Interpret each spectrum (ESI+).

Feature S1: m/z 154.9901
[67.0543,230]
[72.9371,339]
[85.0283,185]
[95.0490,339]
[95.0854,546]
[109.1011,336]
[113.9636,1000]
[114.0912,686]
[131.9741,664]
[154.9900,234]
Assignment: Likely iron adduct ion: FeC4H7N2O+. A better scan would help confirm this. (p = 0.93). Retention 4.2 min.

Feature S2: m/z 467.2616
[89.0596,77] C4H9O2+
[99.0438,47] C5H7O2+
[123.0418,47] C5H8NaO2+
[251.1253,127] C12H20NaO4+
[265.1405,63] C13H22NaO4+
[325.1625,63] C15H26NaO6+
[351.1781,111] C17H28NaO6+
[409.2192,67] C20H34NaO7+ loss of C3H6O
[449.2516,99] C23H38NaO7+ loss of H2O
[467.2610,1000] C23H40NaO8+ precursor
Assignment: Likely formula C23H40O8 ([M+Na]+, ion C23H40NaO8+). (p = 0.78). Retention 4.2 min.

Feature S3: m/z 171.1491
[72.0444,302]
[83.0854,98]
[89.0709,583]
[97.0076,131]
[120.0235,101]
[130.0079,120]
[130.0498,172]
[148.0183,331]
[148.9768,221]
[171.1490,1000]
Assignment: [M+H]+ of C9H18N2O; a weak lead is 3-Cyclohexyl-1,1-dimethylurea, CN(C)C(=O)NC1CCCCC1 or something close to it. Retention 4.3 min.

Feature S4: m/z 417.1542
[167.0701,1000] C9H11O3+
[173.0596,196] C11H9O2+
[181.0494,446] C9H9O4+
[191.0701,233] C11H11O3+
[233.0807,117] C13H13O4+
[233.1171,213] C14H17O3+
[277.1433,120] C16H21O4+
[383.2059,110]
[387.1435,128] C21H23O7+ loss of CH2O
[417.1541,332] C22H25O8+ precursor
Assignment: [M+H-H2O]+ of C22H26O9; best candidate, uncertain: Ciwujiatone, COc1cc(C(=O)C2COC(c3cc(OC)c(O)c(OC)c3)C2CO)cc(OC)c1O. Likely class: Furanoid lignans. (p = 0.56). Retention 4.3 min.
Structure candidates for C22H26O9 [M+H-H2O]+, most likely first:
  Ciwujiatone, COc1cc(C(=O)C2COC(c3cc(OC)c(O)c(OC)c3)C2CO)cc(OC)c1O: 0.56
  COc1cc(C2OCC3C2COC3(O)c2cc(OC)c(O)c(OC)c2)cc(OC)c1O (in silico): 0.03
  not listed: 0.41

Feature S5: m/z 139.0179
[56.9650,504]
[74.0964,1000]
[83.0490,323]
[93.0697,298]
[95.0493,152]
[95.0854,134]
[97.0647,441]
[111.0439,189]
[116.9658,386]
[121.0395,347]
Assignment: No annotation. Retention 4.3 min.

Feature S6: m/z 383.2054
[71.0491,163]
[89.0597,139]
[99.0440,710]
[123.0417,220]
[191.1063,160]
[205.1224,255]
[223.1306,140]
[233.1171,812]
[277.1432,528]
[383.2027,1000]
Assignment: Tentative formulas, best first: C20H31O7+ 0.84. Assuming C20H31O7+: peaks explained: 277.1432 C16H21O4+, 233.1171 C14H17O3+, 205.1224 C13H17O2+, 191.1063 C12H15O2+, 99.0440 C5H7O2+, 89.0597 C4H9O2+, 71.0491 C4H7O+. Retention 4.3 min.

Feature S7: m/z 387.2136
[55.0545,37]
[57.0701,129] C4H9+
[73.0647,54] C4H9O+
[89.0596,1000] C4H9O2+
[98.9841,32]
[101.0960,80] C6H13O+
[145.1221,524] C8H17O2+
[187.0363,30]
[243.0989,98] C8H20O6P+
[387.2135,93] C16H36O8P+ precursor
Assignment: [M+H]+ of C16H35O8P; best candidate, uncertain: bis[2-(2-butoxyethoxy)ethyl] hydrogen phosphate, CCCCOCCOCCOP(=O)(O)OCCOCCOCCCC. Likely class: Organic phosphoric acids and derivatives. (p = 0.69). Retention 4.3 min.
Structure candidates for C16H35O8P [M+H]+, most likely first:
  bis[2-(2-butoxyethoxy)ethyl] hydrogen phosphate, CCCCOCCOCCOP(=O)(O)OCCOCCOCCCC: 0.69
  not listed: 0.31

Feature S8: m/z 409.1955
[89.0596,51] C4H9O2+
[146.9816,95] C2H5NaO4P+
[185.1146,442] C8H18NaO3+
[186.1179,24]
[191.0078,73] C4H9NaO5P+
[247.0703,81] C8H17NaO5P+
[265.0808,285] C8H19NaO6P+
[266.0843,14]
[321.1430,67] C12H27NaO6P+ loss of C4H8O2
[409.1954,1000] C16H35NaO8P+ precursor
Assignment: [M+Na]+ of C16H35O8P; best candidate, uncertain: bis[2-(2-butoxyethoxy)ethyl] hydrogen phosphate, CCCCOCCOCCOP(=O)(O)OCCOCCOCCCC. (p = 0.69). Retention 4.3 min.
Structure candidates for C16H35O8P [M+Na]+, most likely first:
  bis[2-(2-butoxyethoxy)ethyl] hydrogen phosphate, CCCCOCCOCCOP(=O)(O)OCCOCCOCCCC: 0.69
  not listed: 0.31

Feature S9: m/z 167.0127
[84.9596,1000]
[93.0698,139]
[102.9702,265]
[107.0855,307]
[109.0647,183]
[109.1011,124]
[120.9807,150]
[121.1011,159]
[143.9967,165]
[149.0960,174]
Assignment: Likely calcium adduct ion: CaC5H7N2O2+. (p = 0.54). Retention 4.4 min.

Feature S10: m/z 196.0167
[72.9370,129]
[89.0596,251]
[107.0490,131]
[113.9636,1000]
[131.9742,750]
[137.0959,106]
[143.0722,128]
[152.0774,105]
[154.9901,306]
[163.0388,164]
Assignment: Likely iron adduct ion: FeC6H10N3O+. (p = 0.73). Retention 4.4 min.

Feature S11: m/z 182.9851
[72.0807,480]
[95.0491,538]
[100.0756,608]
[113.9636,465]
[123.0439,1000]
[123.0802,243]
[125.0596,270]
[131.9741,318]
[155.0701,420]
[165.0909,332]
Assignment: Likely iron adduct ion: FeC5H7N2O2+. A better scan would help confirm this. (p = 0.86). Retention 4.4 min.

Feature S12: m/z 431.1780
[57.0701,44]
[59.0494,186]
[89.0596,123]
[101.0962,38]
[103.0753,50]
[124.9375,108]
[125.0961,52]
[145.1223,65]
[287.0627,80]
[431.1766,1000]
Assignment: Low-mass fragments fit 145.1223 C8H17O2+, 125.0961 C8H13O+, 103.0753 C5H11O2+, 101.0962 C6H13O+, 89.0596 C4H9O2+, 59.0494 C3H7O+, 57.0701 C4H9+. Often a marker: 89.0596 (polyethylene glycol unit); isomers are possible. Retention 4.5 min.

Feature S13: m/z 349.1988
[67.0543,45] C5H7+
[81.0698,42] C6H9+
[109.1011,92] C8H13+
[155.1064,71] C9H15O2+
[173.1172,256] C9H17O3+
[195.1376,46] C12H19O2+
[257.1897,162] C18H25O+ loss of H5NaO4
[277.2161,76]
[331.1887,58] C18H28NaO4+ loss of H2O
[349.1985,1000] C18H30NaO5+ precursor
Assignment: Best ion formula, uncertain: C18H30NaO5+. Another ion of the same compound would help confirm this. (p = 0.80). Retention 4.6 min.

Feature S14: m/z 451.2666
[59.0494,23] C3H7O+
[137.0596,48] C8H9O2+
[235.0938,56] C11H16NaO4+
[251.1252,96] C12H20NaO4+
[291.1565,32] C15H24NaO4+
[309.1667,120] C15H26NaO5+
[335.1823,97] C17H28NaO5+
[393.2249,44] C20H34NaO6+ loss of C3H6O
[433.2574,74]
[451.2683,1000] C23H40NaO7+ precursor
Assignment: Best ion formula, uncertain: C23H40NaO7+. A better scan would help confirm this. (p = 0.74). Retention 4.6 min.

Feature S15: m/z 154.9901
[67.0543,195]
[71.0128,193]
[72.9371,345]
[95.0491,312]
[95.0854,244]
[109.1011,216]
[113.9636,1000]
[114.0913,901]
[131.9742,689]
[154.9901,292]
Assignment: Likely iron adduct ion: FeC4H7N2O+. A better scan would help confirm this. (p = 0.93). Retention 4.6 min.

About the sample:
Source given for the study: built environment
MS platform: Q Exactive
Surface location: floor_addIfOfficeOrLab
Method: C18 positive ESI Q Exactive Plus
Extract: 50% ethanol
Material: vinyl surface swab
Setting: office building
Title: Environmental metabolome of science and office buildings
